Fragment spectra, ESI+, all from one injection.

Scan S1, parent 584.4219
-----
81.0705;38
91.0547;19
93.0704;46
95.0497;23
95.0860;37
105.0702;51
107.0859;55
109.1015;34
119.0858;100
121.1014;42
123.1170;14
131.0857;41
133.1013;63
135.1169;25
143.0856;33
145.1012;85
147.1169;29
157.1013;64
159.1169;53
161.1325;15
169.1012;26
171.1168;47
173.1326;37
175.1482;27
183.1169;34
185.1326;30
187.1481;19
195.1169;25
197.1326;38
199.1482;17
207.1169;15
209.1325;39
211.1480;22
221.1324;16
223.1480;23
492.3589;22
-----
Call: Low-mass fragments fit 173.1326 C13H17+, 171.1168 C13H15+, 169.1012 C13H13+, 161.1325 C12H17+, 159.1169 C12H15+, 157.1013 C12H13+, 147.1169 C11H15+, 145.1012 C11H13+, 143.0856 C11H11+, 135.1169 C10H15+, 133.1013 C10H13+, 131.0857 C10H11+, 123.1170 C9H15+, 121.1014 C9H13+, 119.0858 C9H11+, 109.1015 C8H13+, 107.0859 C8H11+, 105.0702 C8H9+, 95.0860 C7H11+, 95.0497 C6H7O+, 93.0704 C7H9+, 91.0547 C7H7+, 81.0705 C6H9+. Ranked ion formulas (unconfirmed): C38H54N3O2+ (score 0.09, explains 100%). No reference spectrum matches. Retention 687 s.

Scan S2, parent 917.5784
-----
465.2281;4 (C28H33O6+)
479.2441;11
493.2609;4
503.2446;11
519.2390;3
521.2549;3
537.2500;5 (C32H33N4O4+)
547.2351;5 (C33H31N4O4+)
551.2657;100 (C33H35N4O4+)
552.2736;23 (C33H36N4O4+•)
561.2497;3
565.2439;6
579.2603;10 (C34H35N4O5+)
607.2565;8 (C35H35N4O6+)
621.2715;6 (C36H37N4O6+)
639.2823;28 (C36H39N4O7+)
917.5808;8 (precursor)
-----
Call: Tentative composition C56H77N4O7+. Confidence 0.54. Retention 686 s.
Ranked candidates for C56H76N4O7 [M+H]+: C=Cc1c(C)c2cc3nc(c4c5nc(cc6[nH]c(cc1[nH]2)c(C)c6CC)C(C)=C5C(=O)OC4(OC)C(=O)OC)C(CCC(=O)OCC=C(C)CCCC(C)CCCC(C)CCCC(C)C)C3C (0.27); C=Cc1c2[nH]c(c1C)C=C1N=C(C(=C(O)C(=O)OC)C3=NC(=CC4=NC(=C2)C(C)=C4CC)C(C)=C3C(=O)OC)C(CCC(=O)OCC=C(C)CCCC(C)CCCC(C)CCCC(C)C)C1C (0.04); something else (0.69)

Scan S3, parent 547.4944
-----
81.0705;5 (C6H9+)
93.0704;1
95.0861;5 (C7H11+)
107.0861;2
109.1015;3 (C8H13+)
112.0762;2 (C6H10NO+)
121.1013;2 (C9H13+)
135.1171;2
265.1410;4
292.2999;44 (C20H38N+)
317.2952;6 (C21H37N2+)
334.3109;6 (C22H40NO+)
351.3373;12 (C22H43N2O+)
352.3211;15 (C22H42NO2+)
369.3477;14 (C22H45N2O2+)
376.3329;3 (C23H42N3O+)
377.3169;2 (C23H41N2O2+)
411.3704;3 (C23H47N4O2+)
437.4104;12 (C27H53N2O2+)
479.4326;6 (C28H55N4O2+)
547.4941;100 (precursor)
-----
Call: Ion C33H63N4O2+, likely [M+H]+ of C33H62N4O2; structure open. Confidence 0.70. Retention 684 s.

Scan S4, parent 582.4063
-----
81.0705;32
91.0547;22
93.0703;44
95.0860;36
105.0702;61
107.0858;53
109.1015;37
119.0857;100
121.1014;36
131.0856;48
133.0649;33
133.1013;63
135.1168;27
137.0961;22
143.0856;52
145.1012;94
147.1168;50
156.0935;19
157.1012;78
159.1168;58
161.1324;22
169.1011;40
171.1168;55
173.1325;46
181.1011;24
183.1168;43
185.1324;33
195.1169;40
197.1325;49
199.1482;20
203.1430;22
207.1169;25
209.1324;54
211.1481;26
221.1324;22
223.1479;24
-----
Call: Low-mass fragments fit 173.1325 C13H17+, 171.1168 C13H15+, 169.1011 C13H13+, 161.1324 C12H17+, 159.1168 C12H15+, 157.1012 C12H13+, 147.1168 C11H15+, 145.1012 C11H13+, 143.0856 C11H11+, 137.0961 C9H13O+, 135.1168 C10H15+, 133.1013 C10H13+, 131.0856 C10H11+, 121.1014 C9H13+, 119.0857 C9H11+, 109.1015 C8H13+, 107.0858 C8H11+, 105.0702 C8H9+, 95.0860 C7H11+, 93.0703 C7H9+, 91.0547 C7H7+, 81.0705 C6H9+. No confident formula. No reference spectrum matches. Retention 693 s.

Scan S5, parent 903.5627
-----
421.2387;4
451.2134;11
465.2288;19
466.2359;6
476.2576;3
477.2700;7
491.2033;4
493.2603;16
494.2688;4
501.2289;4
502.2365;3
503.2448;61
509.2196;3
520.2441;3
521.2562;27
523.2328;8
531.2357;4
537.2504;100 (C32H33N4O4+)
538.2578;73 (C29H36N3O7+)
547.2347;17 (C33H31N4O4+)
565.2452;49 (C33H33N4O5+)
579.2566;5
581.2764;17 (C34H37N4O5+)
591.2607;3
606.2473;7
607.2560;29 (C35H35N4O6+)
624.2550;4
625.2663;72 (C35H37N4O7+)
885.5524;19 (C55H73N4O6+)
903.5640;19 (precursor)
-----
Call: Tentatively C=Cc1c(C)c2cc3nc(c4c5nc(cc6[nH]c(cc1[nH]2)c(C)c6CC)C(C)=C5C(=O)OC4(O)C(=O)OC)C(CCC(=O)OCC=C(C)CCCC(C)CCCC(C)CCCC(C)C)C3C or a related isomer (C55H74N4O7, [M+H]+). Confidence 0.53. Retention 686 s.
Ranked candidates for C55H74N4O7 [M+H]+: C=Cc1c(C)c2cc3nc(c4c5nc(cc6[nH]c(cc1[nH]2)c(C)c6CC)C(C)=C5C(=O)OC4(O)C(=O)OC)C(CCC(=O)OCC=C(C)CCCC(C)CCCC(C)CCCC(C)C)C3C (0.53); something else (0.47)

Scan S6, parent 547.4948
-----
81.0705;4 (C6H9+)
83.0861;1
95.0861;4 (C7H11+)
107.0860;1
109.1016;2 (C8H13+)
112.0760;2 (C6H10NO+)
121.1013;2 (C9H13+)
123.1170;2 (C9H15+)
135.1169;2
292.2998;39 (C20H38N+)
317.2953;5 (C21H37N2+)
323.1827;1
334.3111;6 (C22H40NO+)
335.3052;1
351.3370;13 (C22H43N2O+)
352.3210;13 (C22H42NO2+)
369.3476;13 (C22H45N2O2+)
376.3321;3 (C23H42N3O+)
377.3157;2
394.3424;1
411.3703;2 (C23H47N4O2+)
437.4100;12 (C27H53N2O2+)
479.4325;5 (C28H55N4O2+)
547.4947;100 (precursor)
-----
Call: Ion C33H63N4O2+, likely [M+H]+ of C33H62N4O2; structure open. Confidence 0.70. Retention 690 s.

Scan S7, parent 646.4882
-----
81.0705;3 (C6H9+)
93.0704;3 (C7H9+)
95.0861;3 (C7H11+)
100.0762;3
109.1016;4 (C8H13+)
118.0866;20
121.1017;2
160.0969;3 (C7H14NO3+)
178.1072;2
216.1235;4 (C10H18NO4+)
252.1442;61 (C10H22NO6+)
346.2588;3 (C18H36NO5+)
390.2488;23 (C19H36NO7+)
408.2596;40 (C19H38NO8+)
428.3733;2
472.3639;10 (C26H50NO6+)
490.3738;8 (C26H52NO7+)
646.4893;100 (precursor)
-----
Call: Tentative composition C35H68NO9+. Confidence 0.65. Retention 684 s.

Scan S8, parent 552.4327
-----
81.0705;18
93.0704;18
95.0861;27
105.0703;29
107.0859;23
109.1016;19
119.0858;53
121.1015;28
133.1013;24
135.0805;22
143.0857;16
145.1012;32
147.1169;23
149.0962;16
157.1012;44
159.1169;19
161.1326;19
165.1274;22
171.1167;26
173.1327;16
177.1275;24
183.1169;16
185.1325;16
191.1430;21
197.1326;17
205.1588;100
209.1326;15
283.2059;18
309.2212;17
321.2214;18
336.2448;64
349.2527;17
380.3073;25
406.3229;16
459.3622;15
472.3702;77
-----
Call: Low-mass fragments fit 173.1327 C13H17+, 171.1167 C13H15+, 165.1274 C11H17O+, 161.1326 C12H17+, 159.1169 C12H15+, 157.1012 C12H13+, 149.0962 C10H13O+, 147.1169 C11H15+, 145.1012 C11H13+, 143.0857 C11H11+, 135.0805 C9H11O+, 133.1013 C10H13+, 121.1015 C9H13+, 119.0858 C9H11+, 109.1016 C8H13+, 107.0859 C8H11+, 105.0703 C8H9+, 95.0861 C7H11+, 93.0704 C7H9+, 81.0705 C6H9+. No confident formula. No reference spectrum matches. Retention 680 s.

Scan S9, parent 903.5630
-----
421.2373;3
451.2131;9
465.2289;16
466.2358;5
477.2718;5 (C24H37N4O6+)
491.2011;4 (C36H27O2+)
493.2599;15
494.2692;5 (C33H36NO3+)
501.2287;5
503.2441;55
509.2184;3
521.2554;28
523.2356;8 (C31H31N4O4+)
537.2499;100 (C32H33N4O4+)
538.2577;71 (C29H36N3O7+)
547.2341;18 (C33H31N4O4+)
565.2448;50 (C33H33N4O5+)
581.2759;17 (C34H37N4O5+)
606.2468;6
607.2553;26 (C35H35N4O6+)
624.2563;4
625.2662;67 (C35H37N4O7+)
825.5264;3
885.5552;16 (C55H73N4O6+)
903.5635;18 (precursor)
-----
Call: Tentatively C=Cc1c(C)c2cc3nc(c4c5nc(cc6[nH]c(cc1[nH]2)c(C)c6CC)C(C)=C5C(=O)OC4(O)C(=O)OC)C(CCC(=O)OCC=C(C)CCCC(C)CCCC(C)CCCC(C)C)C3C or a related isomer (C55H74N4O7, [M+H]+). Likely class: Tetrapyrroles and derivatives. Confidence 0.52. Retention 680 s.
Ranked candidates for C55H74N4O7 [M+H]+: C=Cc1c(C)c2cc3nc(c4c5nc(cc6[nH]c(cc1[nH]2)c(C)c6CC)C(C)=C5C(=O)OC4(O)C(=O)OC)C(CCC(=O)OCC=C(C)CCCC(C)CCCC(C)CCCC(C)C)C3C (0.52); something else (0.48)

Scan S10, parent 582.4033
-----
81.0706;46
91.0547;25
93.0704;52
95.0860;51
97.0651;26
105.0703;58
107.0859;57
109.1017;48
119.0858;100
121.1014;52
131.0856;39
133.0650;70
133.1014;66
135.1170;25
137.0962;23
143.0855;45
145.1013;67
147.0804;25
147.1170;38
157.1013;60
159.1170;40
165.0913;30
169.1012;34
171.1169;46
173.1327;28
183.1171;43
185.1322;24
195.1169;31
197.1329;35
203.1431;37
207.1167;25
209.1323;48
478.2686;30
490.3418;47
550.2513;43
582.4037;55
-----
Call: Ion C40H53O3+, likely [M+H]+ of C40H52O3; structure open. Likely class: Prenol lipids. The selected precursor is its M+1 isotope peak. Confidence 0.81. Retention 684 s.

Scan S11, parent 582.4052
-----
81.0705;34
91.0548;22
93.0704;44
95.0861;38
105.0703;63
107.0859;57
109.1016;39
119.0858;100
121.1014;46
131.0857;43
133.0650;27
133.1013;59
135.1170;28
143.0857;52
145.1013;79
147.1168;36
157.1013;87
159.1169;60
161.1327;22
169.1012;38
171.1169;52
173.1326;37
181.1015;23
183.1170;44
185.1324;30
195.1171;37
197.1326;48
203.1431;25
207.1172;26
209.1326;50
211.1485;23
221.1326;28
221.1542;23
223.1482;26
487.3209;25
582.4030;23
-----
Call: Low-mass fragments fit 173.1326 C13H17+, 171.1169 C13H15+, 169.1012 C13H13+, 161.1327 C12H17+, 159.1169 C12H15+, 157.1013 C12H13+, 147.1168 C11H15+, 145.1013 C11H13+, 143.0857 C11H11+, 135.1170 C10H15+, 133.1013 C10H13+, 131.0857 C10H11+, 121.1014 C9H13+, 119.0858 C9H11+, 109.1016 C8H13+, 107.0859 C8H11+, 105.0703 C8H9+, 95.0861 C7H11+, 93.0704 C7H9+, 91.0548 C7H7+, 81.0705 C6H9+. Ranked ion formulas (unconfirmed): C29H62NO6P2+ (score 0.22, explains 100%). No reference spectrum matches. Retention 689 s.

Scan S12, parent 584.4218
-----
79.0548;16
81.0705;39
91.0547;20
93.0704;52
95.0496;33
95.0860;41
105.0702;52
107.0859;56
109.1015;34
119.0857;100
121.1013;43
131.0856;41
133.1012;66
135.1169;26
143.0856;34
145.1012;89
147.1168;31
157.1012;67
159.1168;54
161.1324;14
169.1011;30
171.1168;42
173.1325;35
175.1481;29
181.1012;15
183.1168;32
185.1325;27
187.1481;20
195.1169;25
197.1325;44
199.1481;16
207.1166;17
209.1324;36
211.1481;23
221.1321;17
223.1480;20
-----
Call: Low-mass fragments fit 173.1325 C13H17+, 171.1168 C13H15+, 169.1011 C13H13+, 161.1324 C12H17+, 159.1168 C12H15+, 157.1012 C12H13+, 147.1168 C11H15+, 145.1012 C11H13+, 143.0856 C11H11+, 135.1169 C10H15+, 133.1012 C10H13+, 131.0856 C10H11+, 121.1013 C9H13+, 119.0857 C9H11+, 109.1015 C8H13+, 107.0859 C8H11+, 105.0702 C8H9+, 95.0860 C7H11+, 95.0496 C6H7O+, 93.0704 C7H9+, 91.0547 C7H7+, 81.0705 C6H9+, 79.0548 C6H7+. Ranked ion formulas (unconfirmed): C38H54N3O2+ (score 0.14, explains 100%). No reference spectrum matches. Retention 681 s.

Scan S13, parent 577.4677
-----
81.0706;60 (C6H9+)
83.0862;63 (C6H11+)
85.0655;7 (C5H9O+)
85.1018;13 (C6H13+)
93.0705;3
95.0861;71 (C7H11+)
97.1017;100 (C7H13+)
99.0809;7 (C6H11O+)
107.0860;5 (C8H11+)
109.1016;47 (C8H13+)
111.1173;53 (C8H15+)
121.1016;4 (C9H13+)
123.1172;34 (C9H15+)
125.1328;22 (C9H17+)
133.1015;4
135.1174;4
137.1326;17 (C10H17+)
139.1482;6 (C10H19+)
151.1482;9 (C11H19+)
165.1639;4 (C12H21+)
265.1406;6
361.3834;14
379.3936;55 (C26H51O+)
-----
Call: Likely CC(O)CCCCCCCCCCCCCCCCCCCCCC(O)CCOC1OC(CO)C(O)C(O)C1O or a close isomer (C32H64O8, [M+H]+). Likely class: Fatty Acyls. Confidence 0.77. Retention 678 s.
Ranked candidates for C32H64O8 [M+H]+: CC(O)CCCCCCCCCCCCCCCCCCCCCC(O)CCOC1OC(CO)C(O)C(O)C1O (0.77); something else (0.23)

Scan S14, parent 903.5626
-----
83.0861;3
421.2374;3
451.2133;11
465.2293;18
466.2355;7
477.2724;6 (C24H37N4O6+)
491.2034;6
493.2595;19
494.2691;5 (C33H36NO3+)
501.2290;4
503.2444;65
521.2549;32
523.2341;8 (C31H31N4O4+)
531.2390;3
537.2499;100 (C32H33N4O4+)
538.2575;79 (C29H36N3O7+)
547.2333;20 (C30H33N3O7+•)
565.2446;58 (C33H33N4O5+)
579.2557;4
581.2761;22 (C34H37N4O5+)
589.2441;4
606.2491;7 (C37H36NO7+)
607.2557;30 (C35H35N4O6+)
624.2591;8
625.2662;81 (C35H37N4O7+)
885.5545;18 (C55H73N4O6+)
903.5623;22 (precursor)
-----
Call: Tentatively C=Cc1c(C)c2cc3nc(c4c5nc(cc6[nH]c(cc1[nH]2)c(C)c6CC)C(C)=C5C(=O)OC4(O)C(=O)OC)C(CCC(=O)OCC=C(C)CCCC(C)CCCC(C)CCCC(C)C)C3C or a related isomer (C55H74N4O7, [M+H]+). Confidence 0.53. Retention 692 s.
Ranked candidates for C55H74N4O7 [M+H]+: C=Cc1c(C)c2cc3nc(c4c5nc(cc6[nH]c(cc1[nH]2)c(C)c6CC)C(C)=C5C(=O)OC4(O)C(=O)OC)C(CCC(=O)OCC=C(C)CCCC(C)CCCC(C)CCCC(C)C)C3C (0.53); something else (0.47)

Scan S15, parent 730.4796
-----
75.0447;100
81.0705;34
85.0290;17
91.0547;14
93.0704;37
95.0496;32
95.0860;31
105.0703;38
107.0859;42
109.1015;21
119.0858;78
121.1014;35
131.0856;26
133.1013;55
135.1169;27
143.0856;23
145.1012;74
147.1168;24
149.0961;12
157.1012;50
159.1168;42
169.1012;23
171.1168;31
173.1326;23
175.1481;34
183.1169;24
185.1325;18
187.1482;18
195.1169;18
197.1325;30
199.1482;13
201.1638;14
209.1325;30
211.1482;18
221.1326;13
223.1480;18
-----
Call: Low-mass fragments fit 173.1326 C13H17+, 171.1168 C13H15+, 169.1012 C13H13+, 159.1168 C12H15+, 157.1012 C12H13+, 149.0961 C10H13O+, 147.1168 C11H15+, 145.1012 C11H13+, 143.0856 C11H11+, 135.1169 C10H15+, 133.1013 C10H13+, 131.0856 C10H11+, 121.1014 C9H13+, 119.0858 C9H11+, 109.1015 C8H13+, 107.0859 C8H11+, 105.0703 C8H9+, 95.0860 C7H11+, 95.0496 C6H7O+, 93.0704 C7H9+, 91.0547 C7H7+, 85.0290 C4H5O2+, 81.0705 C6H9+, 75.0447 C3H7O2+. Ranked ion formulas (unconfirmed): C42H69NO7P+ (score 0.22, explains 100%). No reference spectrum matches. Retention 681 s.

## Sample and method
Source given for the study: environmental samples
MS platform: Q Exactive
Preparation in this study: Seawater solid-phase extraction on PPL cartridges, analysed by untargeted LC-MS/MS on a Q Exactive.
Material: coastal sea water DOM
Extract: PPL solid-phase extraction
Project: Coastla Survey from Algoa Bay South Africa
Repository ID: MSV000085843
